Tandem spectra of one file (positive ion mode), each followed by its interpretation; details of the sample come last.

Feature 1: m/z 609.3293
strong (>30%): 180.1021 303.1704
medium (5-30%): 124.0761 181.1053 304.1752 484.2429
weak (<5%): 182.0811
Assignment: C33H45N4O7+; most likely C33H44N4O7 as [M+H]+. No structure assigned. (p = 0.87). Elutes at 4.9 min.
Structure candidates for C33H44N4O7 [M+H]+, most likely first: CCC1=C(C)C(Cc2[nH]c(Cc3[nH]c(CC4NC(=O)C(C)=C4CCO)c(C)c3CCC(=O)O)c(CCC(=O)O)c2C)NC1=O 0.30; CC=C1C(=O)NC(Cc2[nH]c(Cc3[nH]c(=CC4NC(=O)C(C)C4CC)c(=CO)c3CCC(=O)O)c(CCC(=O)O)c2C)C1C 0.04; CCC1C(=O)NC(Cc2[nH]c(Cc3[nH]c(C=C4NC(=O)C(C)C4CC)c(C)c3CCC(=O)O)c(CCC(=O)O)c2C)C1=CO 0.04; not listed 0.62
Peak formulas, by exact mass: m/z 124.0761 C7H10NO+; m/z 180.1021 C10H14NO2+; m/z 182.0811 C9H12NO3+; m/z 303.1704 C17H23N2O3+; m/z 484.2429 C26H34N3O6+

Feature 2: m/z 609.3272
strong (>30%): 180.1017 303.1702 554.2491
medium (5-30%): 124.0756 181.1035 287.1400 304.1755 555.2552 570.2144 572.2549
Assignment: C33H45N4O7+; most likely C33H44N4O7 as [M+H]+. No structure assigned. A better scan would help confirm this. (p = 0.81). Elutes at 4.9 min.
Structure candidates for C33H44N4O7 [M+H]+, most likely first: CCC1=C(C)C(Cc2[nH]c(Cc3[nH]c(CC4NC(=O)C(C)=C4CCO)c(C)c3CCC(=O)O)c(CCC(=O)O)c2C)NC1=O 0.25; CC=C1C(=O)NC(Cc2[nH]c(Cc3[nH]c(=CC4NC(=O)C(C)C4CC)c(=CO)c3CCC(=O)O)c(CCC(=O)O)c2C)C1C 0.03; CCC1C(=O)NC(Cc2[nH]c(Cc3[nH]c(C=C4NC(=O)C(C)C4CC)c(C)c3CCC(=O)O)c(CCC(=O)O)c2C)C1=CO 0.03; not listed 0.69
Peak formulas, by exact mass: m/z 124.0756 C7H10NO+; m/z 180.1017 C10H14NO2+; m/z 287.1400 C16H19N2O3+; m/z 303.1702 C17H23N2O3+

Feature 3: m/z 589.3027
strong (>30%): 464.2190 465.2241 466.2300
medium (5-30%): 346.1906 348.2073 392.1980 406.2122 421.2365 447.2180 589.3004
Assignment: C33H41N4O6+; most likely C33H40N4O6 as [M+H]+. No structure assigned. Class: Tetrapyrroles and derivatives. (p = 0.87). Elutes at 5.0 min.
Structure candidates for C33H40N4O6 [M+H]+, most likely first: CC=C1C(=CC2=NC(=Cc3[nH]c(CC4NC(=O)C(CC)=C4C)c(C)c3CCC(=O)O)C(CCC(=O)O)=C2C)NC(=O)C1C (in silico) 0.13; not listed 0.87
Peak formulas, by exact mass: m/z 346.1906 C22H24N3O+; m/z 348.2073 C22H26N3O+; m/z 392.1980 C23H26N3O3+; m/z 406.2122 C24H28N3O3+; m/z 447.2180 C28H31O5+; m/z 464.2190 C26H30N3O5+; m/z 589.3004 precursor

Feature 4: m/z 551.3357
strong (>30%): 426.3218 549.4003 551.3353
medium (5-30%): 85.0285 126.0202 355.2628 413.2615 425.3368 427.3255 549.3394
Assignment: Composition C26H51N2O8S+; not identified further. A better scan would help confirm this. Elutes at 5.2 min.

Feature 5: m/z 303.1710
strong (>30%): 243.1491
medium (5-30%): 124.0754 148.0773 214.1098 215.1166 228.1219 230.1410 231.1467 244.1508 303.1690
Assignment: C17H23N2O3+; most likely C17H22N2O3 as [M+H]+. No structure assigned. Class: Tetrapyrroles and derivatives. A better scan would help confirm this. (p = 0.86). Elutes at 5.3 min.
Structure candidates for C17H22N2O3 [M+H]+, most likely first: CCC1=C(C)C(=O)NC1=Cc1[nH]c(C)c(CCC(=O)O)c1C 0.24; CCC1=C(CC)C(=Cc2[nH]cc(CCC(=O)O)c2C)NC1=O 0.04; CCC1=C(C)C(=O)NC1=Cc1cc(C)c(CCCC(=O)O)[nH]1 0.04; not listed 0.68
Peak formulas, by exact mass: m/z 124.0754 C7H10NO+; m/z 214.1098 C13H14N2O+•; m/z 230.1410 C14H18N2O+•; m/z 243.1491 C15H19N2O+ loss of C2H4O2; m/z 303.1690 precursor

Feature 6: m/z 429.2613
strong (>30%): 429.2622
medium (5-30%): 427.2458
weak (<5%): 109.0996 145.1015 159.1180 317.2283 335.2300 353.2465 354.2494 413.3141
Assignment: Composition C24H38NaO5+; not identified further. Elutes at 5.3 min.

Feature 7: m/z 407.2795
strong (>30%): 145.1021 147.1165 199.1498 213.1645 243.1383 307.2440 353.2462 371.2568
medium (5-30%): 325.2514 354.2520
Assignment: Likely 3-alpha-7-beta-12-keto, CC(CCC(=O)O)C1CCC2C3C(O)CC4CC(O)CCC4(C)C3CC(=O)C12C (C24H38O5, [M+H]+). Elutes at 5.4 min.

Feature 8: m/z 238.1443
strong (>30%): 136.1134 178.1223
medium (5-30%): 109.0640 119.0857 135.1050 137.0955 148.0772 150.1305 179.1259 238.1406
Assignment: C13H20NO3+; most likely C13H19NO3 as [M+H]+. No structure assigned. A better scan would help confirm this. (p = 0.83). Elutes at 5.4 min.
Peak formulas, by exact mass: m/z 109.0640 C7H9O+; m/z 119.0857 C9H11+; m/z 137.0955 C9H13O+; m/z 178.1223 C11H16NO+ loss of C2H4O2

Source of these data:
Species: Acinonyx jubatus
Acquired on: maXis
Study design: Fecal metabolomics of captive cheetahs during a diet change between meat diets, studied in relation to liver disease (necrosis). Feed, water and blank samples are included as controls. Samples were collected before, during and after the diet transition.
This injection: material: feces; treatment: diet change to new meat diet; method: C18 positive ESI maXis; health: healthy; time: DAY 4
Dataset: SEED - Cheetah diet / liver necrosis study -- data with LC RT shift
